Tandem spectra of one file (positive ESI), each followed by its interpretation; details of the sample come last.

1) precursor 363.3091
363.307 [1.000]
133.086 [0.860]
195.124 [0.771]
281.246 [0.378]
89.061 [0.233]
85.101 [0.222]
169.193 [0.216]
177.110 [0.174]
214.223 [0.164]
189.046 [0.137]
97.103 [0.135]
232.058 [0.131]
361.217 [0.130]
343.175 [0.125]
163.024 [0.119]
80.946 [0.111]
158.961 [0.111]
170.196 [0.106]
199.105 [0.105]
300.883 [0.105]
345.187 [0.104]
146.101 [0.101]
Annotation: [M+H]+ of C20H42O5; probably 3,6,9,12-Tetraoxatetracosan-1-ol, CCCCCCCCCCCCOCCOCCOCCOCCO or a near isomer. Likely class: Organooxygen compounds. RT 400 s.
Candidates for C20H42O5 [M+H]+, with the chance of each: 3,6,9,12-Tetraoxatetracosan-1-ol, CCCCCCCCCCCCOCCOCCOCCOCCO: 0.43; 2-[2-[2-[2-(3-methylundecoxy)ethoxy]ethoxy]ethoxy]ethanol, CCCCCCCCC(C)CCOCCOCCOCCOCCO: 0.04; 2-[2-[2-[2-(4-methylundecoxy)ethoxy]ethoxy]ethoxy]ethanol, CCCCCCCC(C)CCCOCCOCCOCCOCCO: 0.03; not listed: 0.50
Assigned peaks: 85.101: C6H13+; 97.103: C7H13+; 169.193: C12H25+; 195.124: C8H19O5+; 281.246: C18H33O2+; 363.307: C20H43O5+ (precursor)

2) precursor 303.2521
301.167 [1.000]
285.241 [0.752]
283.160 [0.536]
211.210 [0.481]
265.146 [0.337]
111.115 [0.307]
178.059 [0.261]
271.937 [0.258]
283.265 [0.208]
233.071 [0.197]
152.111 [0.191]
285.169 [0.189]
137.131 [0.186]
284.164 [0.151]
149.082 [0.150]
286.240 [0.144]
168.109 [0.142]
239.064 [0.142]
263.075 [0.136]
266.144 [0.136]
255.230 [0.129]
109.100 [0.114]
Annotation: Tentative composition C17H35O4+. Some main peaks are unassigned, so the spectrum may be mixed. RT 392 s.

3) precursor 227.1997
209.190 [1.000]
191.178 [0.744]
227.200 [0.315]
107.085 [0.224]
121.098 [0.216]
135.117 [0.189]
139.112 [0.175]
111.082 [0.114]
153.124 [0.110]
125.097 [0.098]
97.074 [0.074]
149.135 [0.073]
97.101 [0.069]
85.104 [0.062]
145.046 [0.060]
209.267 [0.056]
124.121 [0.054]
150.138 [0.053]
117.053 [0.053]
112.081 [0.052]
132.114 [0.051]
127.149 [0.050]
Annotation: [M+H]+ of C14H26O2; a weak lead is delta-Tetradecalactone, CCCCCCCCCC1CCCC(=O)O1 or something close to it. RT 391 s.
Candidates for C14H26O2 [M+H]+, with the chance of each: delta-Tetradecalactone, CCCCCCCCCC1CCCC(=O)O1: 0.36; gamma-Tetradecalactone, CCCCCCCCCCC1CCC(=O)O1: 0.07; 8-heptyloxocan-2-one, CCCCCCCC1CCCCCC(=O)O1: 0.04; not listed: 0.53
Assigned peaks: 97.101: C7H13+; 107.085: C8H11+; 111.082: C7H11O+; 125.097: C8H13O+; 127.149: C9H19+; 139.112: C9H15O+; 191.178: C14H23+; 209.190: C14H25O+; 227.200: C14H27O2+ (precursor)

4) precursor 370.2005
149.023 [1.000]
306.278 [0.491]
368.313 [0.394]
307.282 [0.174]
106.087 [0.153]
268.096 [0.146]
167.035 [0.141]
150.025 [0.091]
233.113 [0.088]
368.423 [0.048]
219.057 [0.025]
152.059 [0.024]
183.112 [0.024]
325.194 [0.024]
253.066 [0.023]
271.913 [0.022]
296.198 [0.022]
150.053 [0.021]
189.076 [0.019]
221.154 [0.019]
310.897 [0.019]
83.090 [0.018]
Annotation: Composition C22H28NO4+; not identified further. Likely class: Benzene and substituted derivatives. A better scan would help confirm this. RT 390 s.
Assigned peaks: 106.087: C4H12NO2+; 149.023: C8H5O3+; 167.035: C8H7O4+; 268.096: C16H14NO3+

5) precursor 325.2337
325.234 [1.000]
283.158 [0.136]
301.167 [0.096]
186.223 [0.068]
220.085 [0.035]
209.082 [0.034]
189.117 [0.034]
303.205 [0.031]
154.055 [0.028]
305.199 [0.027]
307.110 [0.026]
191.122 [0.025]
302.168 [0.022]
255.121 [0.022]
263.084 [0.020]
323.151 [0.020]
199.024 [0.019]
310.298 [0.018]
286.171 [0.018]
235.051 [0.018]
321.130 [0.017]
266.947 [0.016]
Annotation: Composition C17H34NaO4+; not identified further. Another ion of the same compound would help confirm this. RT 391 s.

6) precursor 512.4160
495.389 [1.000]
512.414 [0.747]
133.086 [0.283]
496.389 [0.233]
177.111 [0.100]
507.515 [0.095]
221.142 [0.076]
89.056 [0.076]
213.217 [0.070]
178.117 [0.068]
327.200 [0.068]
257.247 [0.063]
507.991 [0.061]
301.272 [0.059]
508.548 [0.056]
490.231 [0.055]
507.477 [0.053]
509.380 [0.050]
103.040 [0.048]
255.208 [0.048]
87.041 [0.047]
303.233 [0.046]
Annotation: Composition C26H58NO8+; not identified further. Likely class: Organooxygen compounds. A better scan would help confirm this. RT 399 s.
Assigned peaks: 103.040: C4H7O3+; 133.086: C6H13O3+; 177.111: C8H17O4+; 255.208: C19H27+; 257.247: C16H33O2+; 327.200: C14H31O8+; 495.389: C26H55O8+; 496.389: C25H54NO8+; 512.414: C26H58NO8+ (precursor)

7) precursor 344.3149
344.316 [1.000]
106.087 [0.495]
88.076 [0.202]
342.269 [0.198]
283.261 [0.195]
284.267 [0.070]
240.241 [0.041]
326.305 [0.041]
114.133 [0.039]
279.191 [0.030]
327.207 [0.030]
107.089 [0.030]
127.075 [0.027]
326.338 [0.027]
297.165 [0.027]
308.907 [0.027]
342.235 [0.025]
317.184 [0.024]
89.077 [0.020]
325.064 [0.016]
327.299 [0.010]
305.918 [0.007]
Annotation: Tentative composition C20H42NO3+. A better scan would help confirm this. RT 399 s.
Candidates for C20H41NO3 [M+H]+, with the chance of each: N-[2-(2-hydroxyethoxy)ethyl]hexadecanamide, CCCCCCCCCCCCCCCC(=O)NCCOCCO: 0.13; not listed: 0.87
Assigned peaks: 88.076: C4H10NO+; 106.087: C4H12NO2+; 127.075: C7H11O2+; 283.261: C18H35O2+; 326.305: C20H40NO2+; 344.316: C20H42NO3+ (precursor)

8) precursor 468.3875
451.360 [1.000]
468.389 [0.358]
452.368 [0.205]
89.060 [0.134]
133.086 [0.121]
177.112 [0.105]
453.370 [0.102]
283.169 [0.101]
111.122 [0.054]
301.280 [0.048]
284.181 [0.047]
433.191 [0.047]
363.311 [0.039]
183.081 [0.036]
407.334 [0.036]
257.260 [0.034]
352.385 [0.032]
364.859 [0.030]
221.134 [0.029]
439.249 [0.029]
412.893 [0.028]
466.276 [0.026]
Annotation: Ion C24H54NO7+, likely [M+NH4]+ of C24H50O7; structure open. Likely class: Organooxygen compounds. A better scan would help confirm this. RT 399 s.
Candidates for C24H50O7 [M+NH4]+, with the chance of each: Hexaethylene glycol monododecyl ether, CCCCCCCCCCCCOCCOCCOCCOCCOCCOCCO: 0.36; CCCCCCCCCCC(C)OCCOCCOCCOCCOCCOCCO (in silico): 0.03; CCCCCCCC(CCCC)OCCOCCOCCOCCOCCOCCO: 0.03; not listed: 0.58
Assigned peaks: 451.360: C24H51O7+; 468.389: C24H54NO7+ (precursor)

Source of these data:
Sample origin: Homo sapiens
Instrument: maXis
Method: C18 reverse phase, ESI positive, maXis
Material: facial skin swab
Clinical group: healthy
Extract: ethanol-water 1:1
Title: Shiseido skin samples
Accession: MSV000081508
